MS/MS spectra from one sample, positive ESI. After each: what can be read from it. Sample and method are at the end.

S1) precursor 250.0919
60.045 10 "C2H6NO+"
84.044 17 "C4H6NO+"
88.039 12 "C3H6NO2+"
98.060 19 "C5H8NO+"
108.045 14 "C6H6NO+"
126.055 100 "C6H8NO2+"
138.055 52 "C7H8NO2+"
144.065 15 "C6H10NO3+"
168.066 39 "C8H10NO3+ (loss of CH6O4)"
186.076 18 "C8H12NO4+ (loss of CH2O2 + H2O)"
204.032 9
204.124 30
214.071 29 "C9H12NO5+ (loss of 2 H2O)"
232.035 12
232.081 28 "C9H14NO6+ (loss of H2O)"
232.118 89
233.012 11
250.092 28 "C9H16NO7+ precursor"
Ion C9H16NO7+, likely [M+H]+ of C9H15NO7; structure open. Retention time: 2.4 min.
Candidates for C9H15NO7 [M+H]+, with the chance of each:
- CC(=O)N(C=O)C1C(O)OC(CO)C(O)C1O (24%)
- (5-acetamido-3,4,6-trihydroxyoxan-2-yl)methyl formate, CC(=O)NC1C(O)OC(COC=O)C(O)C1O (4%)
- other (72%)

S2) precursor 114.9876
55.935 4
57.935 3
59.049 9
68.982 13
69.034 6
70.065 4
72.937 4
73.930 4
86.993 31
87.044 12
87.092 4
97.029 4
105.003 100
Likely magnesium adduct ion: MgC2H3O4+. Retention time: 2.4 min.

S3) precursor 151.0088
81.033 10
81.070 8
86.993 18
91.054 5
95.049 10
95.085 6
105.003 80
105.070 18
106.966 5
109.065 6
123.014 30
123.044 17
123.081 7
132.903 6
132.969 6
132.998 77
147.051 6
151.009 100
Mass differences fit H2O to 132.998, CO to 123.014, CH2O2 to 105.003, CH2O2 + H2O to 86.993. Retention time: 2.4 min.

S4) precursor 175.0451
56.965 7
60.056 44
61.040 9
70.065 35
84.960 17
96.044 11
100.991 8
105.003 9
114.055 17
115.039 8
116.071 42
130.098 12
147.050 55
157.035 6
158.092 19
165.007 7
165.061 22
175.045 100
Mass differences fit H2O to 157.035, CO to 147.050. Retention time: 2.4 min.

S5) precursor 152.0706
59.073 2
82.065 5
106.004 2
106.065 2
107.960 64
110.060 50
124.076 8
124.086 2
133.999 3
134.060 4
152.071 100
[M+H]+ of C8H9NO2; best candidate, uncertain: Acetaminophen, CC(=O)Nc1ccc(O)cc1. Retention time: 2.4 min.

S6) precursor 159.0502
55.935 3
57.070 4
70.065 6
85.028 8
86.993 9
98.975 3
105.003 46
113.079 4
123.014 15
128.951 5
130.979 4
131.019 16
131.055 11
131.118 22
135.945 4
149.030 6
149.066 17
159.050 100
Mass differences fit CO to 131.055, C2H4 to 131.019. Retention time: 2.5 min.

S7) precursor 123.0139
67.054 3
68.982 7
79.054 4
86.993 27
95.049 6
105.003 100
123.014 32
Likely magnesium adduct ion: MgCH7O5+. Retention time: 2.5 min.

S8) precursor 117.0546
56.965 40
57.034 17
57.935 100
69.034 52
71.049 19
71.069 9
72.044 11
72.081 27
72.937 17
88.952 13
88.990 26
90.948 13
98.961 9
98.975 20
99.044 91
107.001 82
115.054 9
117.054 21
Ion C5H9O3+, likely [M+H]+ of C5H8O3; structure open. Retention time: 2.5 min.

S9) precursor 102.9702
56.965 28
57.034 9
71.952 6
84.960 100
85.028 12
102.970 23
Likely inorganic or metal-containing ion. A better scan would help confirm this. Retention time: 2.5 min.

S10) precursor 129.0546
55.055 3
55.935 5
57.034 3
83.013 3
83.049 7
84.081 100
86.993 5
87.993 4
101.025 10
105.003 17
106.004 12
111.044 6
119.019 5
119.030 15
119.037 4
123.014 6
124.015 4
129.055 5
Fragments with one fitting formula: 111.044 C6H7O2+, 83.049 C5H7O+. Retention time: 2.5 min.

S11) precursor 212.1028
83.060 1 "C4H7N2+"
96.068 4
109.076 29 "C6H9N2+"
126.103 3 "C6H12N3+ (loss of C3H2O3)"
150.103 1
153.066 6 "C7H9N2O2+ (loss of C2H5NO)"
166.098 2 "C8H12N3O+ (loss of CH2O2)"
168.113 11 "C8H14N3O+ (loss of CO2)"
170.093 7 "C7H12N3O2+ (loss of C2H2O)"
194.093 5 "C9H12N3O2+ (loss of H2O)"
212.103 100 "C9H14N3O3+ precursor"
Likely N-Acetyl-3-methylhistidine, CC(=O)NC(Cc1cncn1C)C(=O)O (C9H13N3O3, [M+H]+). Retention time: 2.5 min.
Candidates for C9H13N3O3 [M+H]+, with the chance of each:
- N-Acetyl-3-methylhistidine, CC(=O)NC(Cc1cncn1C)C(=O)O (71%)
- N-Acetyl-1-methyl-histidine, CC(=O)NC(Cc1cn(C)cn1)C(=O)O (7%)
- other (22%)

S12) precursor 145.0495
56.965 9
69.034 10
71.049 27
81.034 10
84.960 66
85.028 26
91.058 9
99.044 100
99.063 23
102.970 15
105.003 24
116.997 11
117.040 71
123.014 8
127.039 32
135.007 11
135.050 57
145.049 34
Composition C6H9O4+; not identified further. Retention time: 2.5 min.

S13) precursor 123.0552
67.054 1
68.982 1
78.034 1 "C5H4N+ (loss of CH3NO)"
79.054 1
80.049 9 "C5H6N+ (loss of HNCO)"
81.070 1
86.993 5
95.013 1
95.049 1
96.044 4 "C5H6NO+ (loss of HCN)"
105.003 16
106.029 13 "C6H4NO+ (loss of NH3)"
123.055 100 "C6H7N2O+ precursor"
Composition C6H7N2O+; not identified further. Retention time: 2.6 min.

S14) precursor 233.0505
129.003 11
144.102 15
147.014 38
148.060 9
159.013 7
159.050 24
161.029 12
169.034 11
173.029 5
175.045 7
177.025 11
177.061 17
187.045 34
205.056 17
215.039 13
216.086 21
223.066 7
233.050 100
Mass differences fit CO to 205.056, CH2O2 to 187.045, CH2O2 + H2O to 169.034, C2H2O3 to 159.050. Retention time: 2.6 min.

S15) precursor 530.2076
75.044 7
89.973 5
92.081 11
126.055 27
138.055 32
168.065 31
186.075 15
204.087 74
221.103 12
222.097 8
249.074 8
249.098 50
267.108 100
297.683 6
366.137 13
Composition C20H36NO15+; not identified further. Retention time: 2.6 min.

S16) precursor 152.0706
59.073 2
82.065 5 "C5H8N+ (loss of C3H2O2)"
84.044 6 "C4H6NO+ (loss of C4H4O)"
107.960 39
108.044 2
110.060 57 "C6H8NO+ (loss of C2H2O)"
124.076 7 "C7H10NO+ (loss of CO)"
133.999 3
134.060 4 "C8H8NO+ (loss of H2O)"
152.071 100 "C8H10NO2+ precursor"
[M+H]+ of C8H9NO2; best candidate, uncertain: Acetaminophen, CC(=O)Nc1ccc(O)cc1. Retention time: 2.6 min.
Candidates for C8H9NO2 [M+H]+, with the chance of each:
- Acetaminophen, CC(=O)Nc1ccc(O)cc1 (70%)
- other (30%)

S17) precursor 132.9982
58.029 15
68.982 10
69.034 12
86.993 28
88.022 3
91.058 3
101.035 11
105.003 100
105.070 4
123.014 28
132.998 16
Likely magnesium adduct ion: MgC2H5O5+. Retention time: 2.6 min.

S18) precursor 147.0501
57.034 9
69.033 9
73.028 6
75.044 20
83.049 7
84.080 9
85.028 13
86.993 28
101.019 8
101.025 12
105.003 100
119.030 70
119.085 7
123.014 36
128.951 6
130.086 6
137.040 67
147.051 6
Likely magnesium adduct ion: MgC4H11O4+. Retention time: 2.6 min.

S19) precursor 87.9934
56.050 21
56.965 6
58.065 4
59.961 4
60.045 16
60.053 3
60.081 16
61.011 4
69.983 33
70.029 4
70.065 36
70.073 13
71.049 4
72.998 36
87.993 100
Mass differences fit H2O to 69.983, C2H4 to 59.961. Retention time: 2.6 min.

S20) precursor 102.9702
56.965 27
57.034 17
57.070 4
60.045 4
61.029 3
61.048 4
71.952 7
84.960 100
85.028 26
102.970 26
Likely inorganic or metal-containing ion. A better scan would help confirm this. Retention time: 2.6 min.

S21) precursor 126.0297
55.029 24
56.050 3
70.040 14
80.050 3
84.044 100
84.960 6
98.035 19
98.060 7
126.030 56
Composition C4H4N3O2+; not identified further. A better scan would help confirm this. Retention time: 2.8 min.

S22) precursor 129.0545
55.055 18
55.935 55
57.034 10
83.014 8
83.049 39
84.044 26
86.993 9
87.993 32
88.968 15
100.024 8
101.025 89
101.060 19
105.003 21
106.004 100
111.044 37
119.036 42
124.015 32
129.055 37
Ion formula probably C6H9O3+. A better scan would help confirm this. Much of the strong signal is not assigned to this ion. Retention time: 2.8 min.

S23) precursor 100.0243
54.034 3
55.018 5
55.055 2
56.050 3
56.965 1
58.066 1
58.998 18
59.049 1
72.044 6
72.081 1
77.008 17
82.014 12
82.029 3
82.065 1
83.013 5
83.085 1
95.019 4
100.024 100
Likely magnesium adduct ion: MgC2H6NO2+. Retention time: 2.8 min.

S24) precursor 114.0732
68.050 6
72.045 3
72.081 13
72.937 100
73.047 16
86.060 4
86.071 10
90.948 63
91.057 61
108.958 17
No annotation. Retention time: 2.8 min.

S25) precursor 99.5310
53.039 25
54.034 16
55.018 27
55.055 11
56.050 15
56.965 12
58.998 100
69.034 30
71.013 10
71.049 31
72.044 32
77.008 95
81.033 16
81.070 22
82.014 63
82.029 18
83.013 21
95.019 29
Unassigned. Retention time: 2.8 min.

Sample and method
Species: Homo sapiens
Preparation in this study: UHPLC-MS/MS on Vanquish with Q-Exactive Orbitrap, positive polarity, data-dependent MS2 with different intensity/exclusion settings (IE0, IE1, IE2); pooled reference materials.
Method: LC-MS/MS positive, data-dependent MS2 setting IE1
Material: meconium
Title: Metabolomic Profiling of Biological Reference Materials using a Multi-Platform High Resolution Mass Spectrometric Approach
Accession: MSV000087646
